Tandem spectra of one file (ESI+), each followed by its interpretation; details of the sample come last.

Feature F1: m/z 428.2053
strong (>30%): 104.107 [C5H14NO+] 184.074 [C5H15NO4P+]
medium (5-30%): 86.097 [C5H12N+] 125.000 [C2H6O4P+] 410.191 428.201 [precursor]
weak (<5%): 125.096 200.238 245.139 392.199
Assignment: Likely the lipid LPC 9:1;O2 (C17H34NO9P, [M+H]+). Eluted at 2.6 min.

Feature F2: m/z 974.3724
strong (>30%): 185.081 [C9H13O4+]
medium (5-30%): 115.039 [C5H7O3+] 153.055 [C8H9O3+] 167.070 [C9H11O3+] 194.058 197.081 [C10H13O4+] 209.081 [C11H13O4+] 227.092 [C11H15O5+] 263.091 [C14H15O5+] 281.103 [C14H17O6+]
Assignment: Ion formula probably C40H64NO26+. Eluted at 2.1 min.

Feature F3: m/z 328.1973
strong (>30%): 89.060 [C4H9O2+] 133.086 [C6H13O3+] 283.175 [C12H27O7+]
medium (5-30%): 177.112 [C8H17O4+] 311.171 [C13H27O8+]
weak (<5%): 87.044 195.124 205.107 239.150
Assignment: Likely O=COCCOCCOCCOCCOCCOCCO (C13H26O8, [M+NH4]+). Eluted at 2.4 min.
Candidates for C13H26O8 [M+NH4]+, with the chance of each: O=COCCOCCOCCOCCOCCOCCO (0.73); not listed (0.27)

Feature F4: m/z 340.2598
strong (>30%): 96.081 [C6H10N+] 114.092 [C6H12NO+] 209.165 [C12H21N2O+] 322.249 [C18H32N3O2+] 340.260 [precursor]
medium (5-30%): 85.029 [C4H5O2+] 113.107 [C6H13N2+] 226.192 [C12H24N3O+] 227.176 [C12H23N2O2+]
weak (<5%): 129.055
Assignment: Likely O=C1CCCCCNC(=O)CCCCCNC(=O)CCCCCN1 (C18H33N3O3, [M+H]+). Eluted at 2.4 min.
Candidates for C18H33N3O3 [M+H]+, with the chance of each: O=C1CCCCCNC(=O)CCCCCNC(=O)CCCCCN1 (0.75); not listed (0.25)

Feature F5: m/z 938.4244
strong (>30%): 85.029 [C4H5O2+] 97.029 [C5H5O2+] 107.049 [C7H7O+] 115.039 [C5H7O3+] 133.050 [C5H9O4+] 149.060 [C9H9O2+] 149.096 [C10H13O+]
medium (5-30%): 87.044 [C4H7O2+] 191.107 [C12H15O2+] 295.103 [C11H19O9+]
Assignment: Ion formula probably C42H68NO22+. Eluted at 2.6 min.

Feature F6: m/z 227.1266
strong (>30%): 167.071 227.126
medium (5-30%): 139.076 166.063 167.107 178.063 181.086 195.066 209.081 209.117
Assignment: Ion formula probably C10H20NaO4+. The call may need more than this one scan. Eluted at 2.1 min.

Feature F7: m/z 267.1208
strong (>30%): 267.121 [precursor]
medium (5-30%): 89.060 [C4H9O2+] 99.044 [C5H7O2+] 123.081 [C8H11O+] 149.096 [C10H13O+] 189.128 191.107 [C12H15O2+] 207.138 209.117 [C12H17O3+] 249.149
Assignment: Likely formula C12H20O5 ([M+Na]+, ion C12H20NaO5+). Eluted at 2.3 min.

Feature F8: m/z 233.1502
strong (>30%): 171.113 [C8H15N2O2+]
medium (5-30%): 83.086 [C6H11+] 85.040 [C3H5N2O+] 128.107 [C7H14NO+] 143.118 [C7H15N2O+] 173.096 175.076 175.112 187.112 233.153
Assignment: [M+H]+ of C10H20N2O4; best candidate, uncertain: 2-hydroxyethyl N-(6-formamidohexyl)carbamate, O=CNCCCCCCNC(=O)OCCO. Eluted at 2.1 min.
Candidates for C10H20N2O4 [M+H]+, with the chance of each: 2-hydroxyethyl N-(6-formamidohexyl)carbamate, O=CNCCCCCCNC(=O)OCCO (0.52); not listed (0.48)

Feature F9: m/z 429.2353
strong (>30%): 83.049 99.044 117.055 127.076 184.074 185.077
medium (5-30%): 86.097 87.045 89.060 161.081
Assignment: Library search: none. No confident formula. Small ions: 161.081 C7H13O4+, 127.076 C7H11O2+, 117.055 C5H9O3+, 99.044 C5H7O2+, 89.060 C4H9O2+, 87.045 C4H7O2+, 86.097 C5H12N+, 83.049 C5H7O+. Possible markers: 89.060 (polyethylene glycol unit). Eluted at 2.5 min.

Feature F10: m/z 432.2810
strong (>30%): 89.060 [C4H9O2+] 133.086 [C6H13O3+]
medium (5-30%): 87.044 [C4H7O2+] 177.112 [C8H17O4+] 415.254 [C18H39O10+]
weak (<5%): 221.139 371.227
Assignment: Likely Nonaethylene glycol, OCCOCCOCCOCCOCCOCCOCCOCCOCCO (C18H38O10, [M+NH4]+). Eluted at 2.6 min.
Candidates for C18H38O10 [M+NH4]+, with the chance of each: Nonaethylene glycol, OCCOCCOCCOCCOCCOCCOCCOCCOCCO (0.88); not listed (0.12)

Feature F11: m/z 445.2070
strong (>30%): 83.049 [C5H7O+] 89.060 [C4H9O2+] 127.076 [C7H11O2+]
medium (5-30%): 87.044 [C4H7O2+] 109.065 [C7H9O+] 133.086 [C6H13O3+] 171.102 [C9H15O3+] 215.128 [C11H19O4+] 265.144 [C15H21O4+]
weak (<5%): 81.070 [C6H9+]
Assignment: Likely formula C21H32O10 ([M+H]+, ion C21H33O10+). Eluted at 2.5 min.

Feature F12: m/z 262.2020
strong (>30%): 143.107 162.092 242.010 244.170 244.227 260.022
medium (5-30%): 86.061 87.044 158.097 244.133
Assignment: Ion formula probably C13H28NO4+. A better scan would help confirm this. Eluted at 2.6 min.

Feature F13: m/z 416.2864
strong (>30%): 89.060 [C4H9O2+] 133.086 [C6H13O3+] 371.228 [C16H35O9+]
medium (5-30%): 83.049 [C5H7O+] 87.044 [C4H7O2+] 103.039 [C4H7O3+] 113.060 [C6H9O2+] 127.076 [C7H11O2+] 177.112 [C8H17O4+] 416.287 [precursor]
Assignment: Likely formula C18H38O9 ([M+NH4]+, ion C18H42NO9+). Eluted at 2.4 min.
Candidates for C18H38O9 [M+NH4]+, with the chance of each: 3,6,9,12,15,18,21,24-octaoxahexacosan-1-ol, CCOCCOCCOCCOCCOCCOCCOCCOCCO (0.41); not listed (0.59)

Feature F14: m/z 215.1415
strong (>30%): 95.086 [C7H11+] 155.107 [C9H15O2+] 215.139 [precursor]
medium (5-30%): 85.040 [C3H5N2O+] 109.101 [C8H13+] 114.092 [C6H12NO+] 145.065 154.123 [C9H16NO+] 173.060 197.137
Assignment: Ion formula probably C10H19N2O3+. Eluted at 2.5 min.

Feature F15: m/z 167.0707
strong (>30%): 167.071 [precursor]
medium (5-30%): 84.960 107.086 109.065 [C7H9O+] 121.101 123.044 [C7H7O2+] 149.096
weak (<5%): 79.055 [C6H7+] 93.070 [C7H9+] 121.065 [C8H9O+]
Assignment: Likely formula C9H10O3 ([M+H]+, ion C9H11O3+). Eluted at 2.0 min.

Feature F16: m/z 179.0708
strong (>30%): 119.049 [C8H7O+] 147.044 [C9H7O2+]
medium (5-30%): 105.070 [C8H9+] 119.086 133.101 137.096 151.076 [C9H11O2+] 151.112 161.097 179.071 [precursor]
Assignment: Tentatively Methyl 4-hydroxycinnamate, COC(=O)C=Cc1ccc(O)cc1 or a related isomer (C10H10O3, [M+H]+). Eluted at 1.9 min.
Candidates for C10H10O3 [M+H]+, with the chance of each: Methyl 4-hydroxycinnamate, COC(=O)C=Cc1ccc(O)cc1 (0.34); Coniferyl aldehyde, COc1cc(C=CC=O)ccc1O (0.07); not listed (0.59)

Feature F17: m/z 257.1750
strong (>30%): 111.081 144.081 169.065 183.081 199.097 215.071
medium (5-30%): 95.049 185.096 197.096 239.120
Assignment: The ion is C14H25O4+. A better scan would help confirm this. Eluted at 2.5 min.

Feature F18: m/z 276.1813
strong (>30%): 87.044 [C4H7O2+] 95.049 [C6H7O+] 98.060 [C5H8NO+] 99.044 [C5H7O2+] 101.060 [C5H9O2+] 169.087 195.102 [C11H15O3+] 216.160 [C11H22NO3+] 223.132 [C13H19O3+] 258.148
Assignment: Likely formula C13H25NO5 ([M+H]+, ion C13H26NO5+). A better scan would help confirm this. Eluted at 2.3 min.

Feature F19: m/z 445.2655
strong (>30%): 83.049 [C5H7O+] 89.060 [C4H9O2+] 127.076 [C7H11O2+]
medium (5-30%): 87.044 [C4H7O2+] 109.065 [C7H9O+] 133.086 [C6H13O3+] 171.102 [C9H15O3+] 215.128 [C11H19O4+] 265.144 445.265 [precursor]
Assignment: Likely formula C19H40O11 ([M+H]+, ion C19H41O11+). Eluted at 2.5 min.

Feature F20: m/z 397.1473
strong (>30%): 397.147 [precursor]
medium (5-30%): 234.087 [C11H15NaO4+•] 235.095 [C11H16NaO4+]
weak (<5%): 185.042 [C6H10NaO5+] 219.063 [C10H12NaO4+] 366.128 367.137 [C16H24NaO8+]
Assignment: Tentatively Dihydrosyringin, COc1cc(CCCO)cc(OC)c1OC1OC(CO)C(O)C(O)C1O or a related isomer (C17H26O9, [M+Na]+). Likely class: Organooxygen compounds. Eluted at 2.1 min.
Candidates for C17H26O9 [M+Na]+, with the chance of each: Dihydrosyringin, COc1cc(CCCO)cc(OC)c1OC1OC(CO)C(O)C(O)C1O (0.54); not listed (0.46)

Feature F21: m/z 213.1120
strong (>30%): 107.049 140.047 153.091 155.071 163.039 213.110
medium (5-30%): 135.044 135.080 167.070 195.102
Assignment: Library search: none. No confident formula. Mass differences fit H2O to 195.102, C2H6O to 167.070, C2H4O2 to 153.091. Small ions: 155.071 C8H11O3+, 153.091 C9H13O2+, 135.080 C9H11O+, 107.049 C7H7O+. Eluted at 1.9 min.

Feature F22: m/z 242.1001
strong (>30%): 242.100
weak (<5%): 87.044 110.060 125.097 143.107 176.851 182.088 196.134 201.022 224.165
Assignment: The ion is C9H17NNaO5+. This ion alone may not settle the call. Eluted at 1.9 min.

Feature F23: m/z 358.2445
strong (>30%): 89.060 [C4H9O2+] 103.076 [C5H11O2+] 133.086 [C6H13O3+] 147.102 [C7H15O3+] 341.218 [C15H33O8+]
medium (5-30%): 177.113 [C8H17O4+]
weak (<5%): 87.044 297.192
Assignment: Likely COCCOCCOCCOCCOCCOCCOCCO (C15H32O8, [M+NH4]+). Likely class: Organooxygen compounds. Eluted at 2.6 min.
Candidates for C15H32O8 [M+NH4]+, with the chance of each: COCCOCCOCCOCCOCCOCCOCCO (0.76); not listed (0.24)

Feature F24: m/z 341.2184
strong (>30%): 83.049 [C5H7O+] 89.060 [C4H9O2+]
medium (5-30%): 85.065 [C5H9O+] 87.044 [C4H7O2+] 101.060 [C5H9O2+] 113.060 [C6H9O2+] 127.075 [C7H11O2+] 133.086 [C6H13O3+] 141.091 [C8H13O2+] 159.102 [C8H15O3+]
Assignment: Likely formula C15H32O8 ([M+H]+, ion C15H33O8+). A better scan would help confirm this. Eluted at 2.5 min.
Candidates for C15H32O8 [M+H]+, with the chance of each: COCCOCCOCCOCCOCCOCCOCCO (0.48); not listed (0.52)

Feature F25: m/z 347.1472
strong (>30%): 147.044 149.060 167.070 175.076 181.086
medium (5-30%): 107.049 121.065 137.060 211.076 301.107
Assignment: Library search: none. Candidate ion formulas, none certain: C17H24NaO6+, score 0.28. Small ions: 121.065 C8H9O+, 107.049 C7H7O+. Eluted at 2.5 min.

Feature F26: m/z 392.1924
strong (>30%): 163.076 [C10H11O2+] 167.071 [C9H11O3+] 195.102 [C11H15O3+] 213.113 [C11H17O4+]
medium (5-30%): 107.049 [C7H7O+] 135.081 [C9H11O+] 149.023 [C8H5O3+]
weak (<5%): 85.028 [C4H5O2+] 97.029 392.194 [precursor]
Assignment: Tentatively Dihydrosyringin, COc1cc(CCCO)cc(OC)c1OC1OC(CO)C(O)C(O)C1O or a related isomer (C17H26O9, [M+NH4]+). Eluted at 2.1 min.
Candidates for C17H26O9 [M+NH4]+, with the chance of each: Dihydrosyringin, COc1cc(CCCO)cc(OC)c1OC1OC(CO)C(O)C(O)C1O (0.61); not listed (0.39)

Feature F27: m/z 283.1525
strong (>30%): 283.152 [precursor]
medium (5-30%): 99.044 [C5H7O2+] 225.110 [C10H18NaO4+] 265.143
weak (<5%): 95.049 [C6H7O+] 109.065 [C7H9O+] 165.091 [C10H13O2+] 183.103 [C10H15O3+] 205.123 [C13H17O2+] 247.133
Assignment: Ion formula probably C13H24NaO5+. A better scan would help confirm this. Eluted at 2.3 min.

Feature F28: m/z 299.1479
strong (>30%): 299.148 [precursor]
medium (5-30%): 251.126 [C12H20NaO4+] 281.136 [C13H22NaO5+]
weak (<5%): 95.049 [C6H7O+] 99.044 [C5H7O2+] 109.065 [C7H9O+] 123.042 [C5H8NaO2+] 225.109 [C10H18NaO4+] 241.105 [C10H18NaO5+] 263.129
Assignment: Ion formula probably C13H24NaO6+. A better scan would help confirm this. Eluted at 2.0 min.

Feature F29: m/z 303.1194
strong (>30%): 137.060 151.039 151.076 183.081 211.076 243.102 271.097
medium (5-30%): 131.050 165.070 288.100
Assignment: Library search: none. Candidate ion formulas, none certain: C18H17F2O2+, score 0.09. Small ions: 151.076 C9H11O2+. Eluted at 2.0 min.

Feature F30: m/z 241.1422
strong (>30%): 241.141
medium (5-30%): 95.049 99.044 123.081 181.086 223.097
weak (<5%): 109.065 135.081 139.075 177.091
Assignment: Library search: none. No confident formula. Small ions: 135.081 C9H11O+, 123.081 C8H11O+, 109.065 C7H9O+, 99.044 C5H7O2+, 95.049 C6H7O+. Eluted at 2.0 min.

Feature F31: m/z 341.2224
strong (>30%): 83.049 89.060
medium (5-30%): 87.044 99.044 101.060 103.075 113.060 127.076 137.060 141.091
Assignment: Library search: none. Candidate ion formulas, none certain: C21H29N2O2+, score 0.20. Small ions: 141.091 C8H13O2+, 127.076 C7H11O2+, 113.060 C6H9O2+, 103.075 C5H11O2+, 101.060 C5H9O2+, 99.044 C5H7O2+, 89.060 C4H9O2+, 87.044 C4H7O2+, 83.049 C5H7O+. Possible markers: 89.060 (polyethylene glycol unit). Eluted at 2.5 min.

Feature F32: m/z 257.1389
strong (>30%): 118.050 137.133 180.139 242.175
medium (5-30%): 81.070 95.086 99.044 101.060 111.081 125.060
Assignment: Ion formula probably C13H21O5+. A better scan would help confirm this. Eluted at 2.3 min.

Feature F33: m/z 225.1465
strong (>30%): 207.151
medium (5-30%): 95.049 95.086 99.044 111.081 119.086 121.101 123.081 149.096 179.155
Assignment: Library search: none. No confident formula. Small ions: 149.096 C10H13O+. Eluted at 2.4 min.

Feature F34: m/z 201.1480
strong (>30%): 95.049 [C6H7O+] 95.086 [C7H11+] 97.065 [C6H9O+] 99.081 [C6H11O+] 139.112 [C9H15O+] 165.139 183.150
medium (5-30%): 93.070 [C7H9+] 138.128 139.123
Assignment: Likely formula C11H20O3 ([M+H]+, ion C11H21O3+). Eluted at 2.3 min.

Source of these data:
Study organism: Homo sapiens
Instrument: Q Exactive
Setting: house
Material: surface swab
Extract: ethanol
Data set: Homechem LCMS data
Tags: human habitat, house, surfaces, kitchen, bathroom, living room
